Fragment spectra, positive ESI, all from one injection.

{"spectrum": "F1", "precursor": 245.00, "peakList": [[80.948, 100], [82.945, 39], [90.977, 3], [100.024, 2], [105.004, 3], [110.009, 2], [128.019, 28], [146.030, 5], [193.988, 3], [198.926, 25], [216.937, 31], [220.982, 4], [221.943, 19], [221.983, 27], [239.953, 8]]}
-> Likely inorganic or metal-containing ion. Retention 35 s.

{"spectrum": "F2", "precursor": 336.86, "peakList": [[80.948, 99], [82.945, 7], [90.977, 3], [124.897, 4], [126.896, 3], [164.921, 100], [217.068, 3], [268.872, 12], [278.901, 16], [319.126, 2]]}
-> Likely inorganic or metal-containing ion. Retention 38 s.

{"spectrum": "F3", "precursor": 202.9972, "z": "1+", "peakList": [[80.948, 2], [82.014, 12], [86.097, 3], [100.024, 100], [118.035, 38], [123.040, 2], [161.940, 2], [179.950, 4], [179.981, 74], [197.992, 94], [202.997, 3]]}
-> Reads as magnesium adduct ion (MgC4H7N2O4S+). Retention 39 s.

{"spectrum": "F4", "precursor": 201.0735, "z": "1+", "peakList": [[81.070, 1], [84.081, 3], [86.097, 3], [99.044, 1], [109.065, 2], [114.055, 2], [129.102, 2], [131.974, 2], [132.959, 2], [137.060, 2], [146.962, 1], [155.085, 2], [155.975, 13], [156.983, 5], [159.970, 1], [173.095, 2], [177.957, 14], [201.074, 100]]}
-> Small ions: 155.085 C12H11+. Retention 54 s.

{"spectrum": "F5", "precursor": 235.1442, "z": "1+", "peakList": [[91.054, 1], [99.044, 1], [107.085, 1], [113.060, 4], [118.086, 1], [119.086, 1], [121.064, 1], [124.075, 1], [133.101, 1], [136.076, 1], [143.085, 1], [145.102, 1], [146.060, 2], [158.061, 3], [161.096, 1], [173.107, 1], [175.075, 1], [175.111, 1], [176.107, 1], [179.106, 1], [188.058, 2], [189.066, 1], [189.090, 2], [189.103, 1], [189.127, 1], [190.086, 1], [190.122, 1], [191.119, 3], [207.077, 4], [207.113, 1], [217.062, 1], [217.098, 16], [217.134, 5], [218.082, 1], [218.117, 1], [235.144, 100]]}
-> Small ions: 173.107 C11H13N2+, 119.086 C9H11+, 113.060 C6H9O2+. Retention 153 s.

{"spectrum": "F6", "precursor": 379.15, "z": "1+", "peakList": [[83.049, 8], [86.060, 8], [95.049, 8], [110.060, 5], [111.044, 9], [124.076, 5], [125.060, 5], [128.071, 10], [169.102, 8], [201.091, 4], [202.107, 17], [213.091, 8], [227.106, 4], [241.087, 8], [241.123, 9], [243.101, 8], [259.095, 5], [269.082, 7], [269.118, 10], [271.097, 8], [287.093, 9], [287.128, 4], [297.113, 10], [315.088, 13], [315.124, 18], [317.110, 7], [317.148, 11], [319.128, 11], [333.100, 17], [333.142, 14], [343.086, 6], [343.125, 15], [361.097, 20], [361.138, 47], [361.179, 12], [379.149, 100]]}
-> Small ions: 169.102 C13H13+, 128.071 C6H10NO2+, 125.060 C7H9O2+, 124.076 C7H10NO+, 111.044 C6H7O2+, 110.060 C6H8NO+, 95.049 C6H7O+, 86.060 C4H8NO+, 83.049 C5H7O+. Retention 158 s.

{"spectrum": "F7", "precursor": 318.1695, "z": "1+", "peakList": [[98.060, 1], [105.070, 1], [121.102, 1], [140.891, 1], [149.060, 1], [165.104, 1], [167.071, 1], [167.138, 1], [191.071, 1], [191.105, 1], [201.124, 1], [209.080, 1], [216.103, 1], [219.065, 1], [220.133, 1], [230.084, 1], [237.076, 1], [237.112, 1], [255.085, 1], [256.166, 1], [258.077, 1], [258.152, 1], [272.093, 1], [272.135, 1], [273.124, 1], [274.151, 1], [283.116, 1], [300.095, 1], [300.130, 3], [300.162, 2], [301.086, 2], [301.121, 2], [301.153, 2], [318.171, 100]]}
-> Small ions: 167.071 C9H11O3+, 121.102 C9H13+, 105.070 C8H9+, 98.060 C5H8NO+. Retention 161 s.

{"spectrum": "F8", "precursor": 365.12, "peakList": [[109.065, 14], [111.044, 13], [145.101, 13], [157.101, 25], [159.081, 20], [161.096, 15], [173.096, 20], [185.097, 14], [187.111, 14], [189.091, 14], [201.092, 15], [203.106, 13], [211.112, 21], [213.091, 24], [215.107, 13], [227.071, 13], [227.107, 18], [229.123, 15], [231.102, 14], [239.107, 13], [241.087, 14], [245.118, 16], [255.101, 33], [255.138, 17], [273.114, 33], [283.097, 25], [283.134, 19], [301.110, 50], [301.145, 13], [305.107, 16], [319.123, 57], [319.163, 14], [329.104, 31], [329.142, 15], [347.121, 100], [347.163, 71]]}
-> Reads as calcium adduct ion (CaC16H25N2O3S+). Retention 178 s.

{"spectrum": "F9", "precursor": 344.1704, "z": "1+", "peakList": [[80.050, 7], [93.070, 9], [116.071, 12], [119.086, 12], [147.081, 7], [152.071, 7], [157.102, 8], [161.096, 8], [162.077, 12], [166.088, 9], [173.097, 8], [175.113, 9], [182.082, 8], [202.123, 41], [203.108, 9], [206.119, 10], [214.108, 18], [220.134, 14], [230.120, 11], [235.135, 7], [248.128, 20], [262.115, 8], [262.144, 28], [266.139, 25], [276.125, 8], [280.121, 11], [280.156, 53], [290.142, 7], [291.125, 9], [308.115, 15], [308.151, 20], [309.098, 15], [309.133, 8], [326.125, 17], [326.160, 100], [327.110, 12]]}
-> Small ions: 152.071 C8H10NO2+, 119.086 C9H11+, 116.071 C5H10NO2+, 93.070 C7H9+, 80.050 C5H6N+. Retention 183 s.

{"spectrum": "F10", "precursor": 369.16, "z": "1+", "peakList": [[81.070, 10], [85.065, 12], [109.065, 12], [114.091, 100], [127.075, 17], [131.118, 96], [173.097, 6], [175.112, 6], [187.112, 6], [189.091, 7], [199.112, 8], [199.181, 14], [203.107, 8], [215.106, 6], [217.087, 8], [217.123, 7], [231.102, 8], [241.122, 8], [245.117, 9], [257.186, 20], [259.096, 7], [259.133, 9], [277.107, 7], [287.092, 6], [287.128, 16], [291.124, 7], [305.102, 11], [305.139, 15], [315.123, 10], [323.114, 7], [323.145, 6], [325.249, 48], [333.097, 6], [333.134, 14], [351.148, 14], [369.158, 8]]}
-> Small ions: 131.118 C6H15N2O+, 127.075 C7H11O2+, 114.091 C6H12NO+, 109.065 C7H9O+, 85.065 C5H9O+, 81.070 C6H9+. Retention 249 s.

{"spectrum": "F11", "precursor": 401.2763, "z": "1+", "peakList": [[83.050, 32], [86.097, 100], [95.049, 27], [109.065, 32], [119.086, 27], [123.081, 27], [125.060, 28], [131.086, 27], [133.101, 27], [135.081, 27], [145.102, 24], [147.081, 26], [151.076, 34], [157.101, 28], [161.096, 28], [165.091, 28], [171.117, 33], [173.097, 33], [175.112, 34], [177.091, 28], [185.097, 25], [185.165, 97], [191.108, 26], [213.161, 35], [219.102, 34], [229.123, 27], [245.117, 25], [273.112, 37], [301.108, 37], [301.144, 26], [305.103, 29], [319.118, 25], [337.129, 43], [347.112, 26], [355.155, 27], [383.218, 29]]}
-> Small ions: 171.117 C13H15+, 151.076 C9H11O2+, 135.081 C9H11O+, 133.101 C10H13+, 131.086 C10H11+, 125.060 C7H9O2+, 123.081 C8H11O+, 119.086 C9H11+, 109.065 C7H9O+, 95.049 C6H7O+, 86.097 C5H12N+, 83.050 C5H7O+. Often a marker: 86.097 (leucine or isoleucine immonium); isomers are possible. Retention 276 s.

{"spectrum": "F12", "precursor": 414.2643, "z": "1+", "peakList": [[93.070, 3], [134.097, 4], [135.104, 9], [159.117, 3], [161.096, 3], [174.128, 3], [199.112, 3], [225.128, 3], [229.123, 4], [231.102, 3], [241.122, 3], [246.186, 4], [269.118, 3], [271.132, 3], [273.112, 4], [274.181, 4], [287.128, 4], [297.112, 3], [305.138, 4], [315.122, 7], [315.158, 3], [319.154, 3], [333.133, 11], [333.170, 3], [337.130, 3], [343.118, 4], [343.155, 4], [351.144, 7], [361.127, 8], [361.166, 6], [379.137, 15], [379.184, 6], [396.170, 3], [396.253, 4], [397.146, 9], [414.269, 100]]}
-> Small ions: 174.128 C12H16N+, 159.117 C12H15+, 134.097 C9H12N+, 93.070 C7H9+. Retention 289 s.

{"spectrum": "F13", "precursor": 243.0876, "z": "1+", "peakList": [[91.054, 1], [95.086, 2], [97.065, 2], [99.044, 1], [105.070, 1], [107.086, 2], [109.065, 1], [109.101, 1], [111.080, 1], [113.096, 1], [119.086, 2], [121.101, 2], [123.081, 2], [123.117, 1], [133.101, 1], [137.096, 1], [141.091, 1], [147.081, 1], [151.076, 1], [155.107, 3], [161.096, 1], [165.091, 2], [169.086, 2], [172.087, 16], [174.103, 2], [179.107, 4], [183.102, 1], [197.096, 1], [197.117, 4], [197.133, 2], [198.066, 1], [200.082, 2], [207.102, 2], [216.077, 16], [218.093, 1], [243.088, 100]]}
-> Small ions: 172.087 C10H10N3+, 155.107 C9H15O2+, 141.091 C8H13O2+, 137.096 C9H13O+, 123.117 C9H15+, 123.081 C8H11O+, 121.101 C9H13+, 119.086 C9H11+, 113.096 C7H13O+, 111.080 C7H11O+, 109.101 C8H13+, 109.065 C7H9O+, 107.086 C8H11+, 105.070 C8H9+, 99.044 C5H7O2+, 97.065 C6H9O+, 95.086 C7H11+, 91.054 C7H7+. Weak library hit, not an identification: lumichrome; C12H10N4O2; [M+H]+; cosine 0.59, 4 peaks. Retention 315 s.

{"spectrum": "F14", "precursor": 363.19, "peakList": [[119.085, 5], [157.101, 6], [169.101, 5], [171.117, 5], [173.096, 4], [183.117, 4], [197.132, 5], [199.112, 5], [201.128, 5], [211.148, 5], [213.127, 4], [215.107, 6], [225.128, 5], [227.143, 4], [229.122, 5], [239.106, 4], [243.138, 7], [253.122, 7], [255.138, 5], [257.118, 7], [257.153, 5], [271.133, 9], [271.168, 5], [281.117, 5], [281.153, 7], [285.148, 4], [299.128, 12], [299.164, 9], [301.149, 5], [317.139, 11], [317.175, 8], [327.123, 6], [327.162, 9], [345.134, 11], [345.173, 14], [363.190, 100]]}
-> Reads as calcium adduct ion (CaC13H34NO6Na+). Retention 316 s.

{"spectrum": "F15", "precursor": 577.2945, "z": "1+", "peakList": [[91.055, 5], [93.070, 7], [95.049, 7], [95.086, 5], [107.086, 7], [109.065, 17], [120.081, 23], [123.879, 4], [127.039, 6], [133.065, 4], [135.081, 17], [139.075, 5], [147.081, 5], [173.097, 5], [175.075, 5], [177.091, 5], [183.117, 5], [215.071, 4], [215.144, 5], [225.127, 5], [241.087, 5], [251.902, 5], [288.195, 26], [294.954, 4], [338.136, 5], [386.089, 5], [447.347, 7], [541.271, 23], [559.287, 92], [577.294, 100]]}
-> Small ions: 135.081 C9H11O+, 127.039 C6H7O3+, 120.081 C8H10N+, 109.065 C7H9O+, 107.086 C8H11+, 95.086 C7H11+, 95.049 C6H7O+, 93.070 C7H9+, 91.055 C7H7+. Often a marker: 120.081 (phenylalanine immonium); isomers are possible. Retention 333 s.

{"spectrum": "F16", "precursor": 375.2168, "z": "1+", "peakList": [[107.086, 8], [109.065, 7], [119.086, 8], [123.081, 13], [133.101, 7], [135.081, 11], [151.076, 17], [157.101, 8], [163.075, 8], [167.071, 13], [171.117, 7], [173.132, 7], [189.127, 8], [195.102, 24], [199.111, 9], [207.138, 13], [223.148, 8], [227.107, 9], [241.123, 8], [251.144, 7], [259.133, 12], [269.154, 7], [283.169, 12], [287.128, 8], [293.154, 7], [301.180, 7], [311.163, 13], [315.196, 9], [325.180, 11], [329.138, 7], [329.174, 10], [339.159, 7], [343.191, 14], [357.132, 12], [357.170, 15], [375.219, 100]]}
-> Small ions: 173.132 C13H17+, 171.117 C13H15+, 167.071 C9H11O3+, 135.081 C9H11O+, 133.101 C10H13+, 123.081 C8H11O+, 119.086 C9H11+, 109.065 C7H9O+, 107.086 C8H11+. Retention 367 s.

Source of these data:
Source given for the study: environmental samples
Mass spectrometer: Q Exactive
Study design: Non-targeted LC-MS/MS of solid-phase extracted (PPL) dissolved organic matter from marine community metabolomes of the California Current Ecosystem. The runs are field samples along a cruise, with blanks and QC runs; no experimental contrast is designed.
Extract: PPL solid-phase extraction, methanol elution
Material: seawater dissolved organic matter
Method: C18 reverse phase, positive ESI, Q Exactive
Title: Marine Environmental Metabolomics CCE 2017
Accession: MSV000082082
